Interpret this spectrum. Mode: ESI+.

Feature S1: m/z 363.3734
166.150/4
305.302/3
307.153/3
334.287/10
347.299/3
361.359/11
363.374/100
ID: Ion formula probably C24H47N2+. It comes off at 510 s.

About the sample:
Source given for the study: food metagenome
MS platform: maXis
Preparation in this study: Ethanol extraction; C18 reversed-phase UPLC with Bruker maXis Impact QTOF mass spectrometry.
Extract: ethanol
Material: food
Method: C18 RP-UPLC, Bruker maXis Impact QTOF
Data set: ONR - Human Diet - QTOF
Tags: food
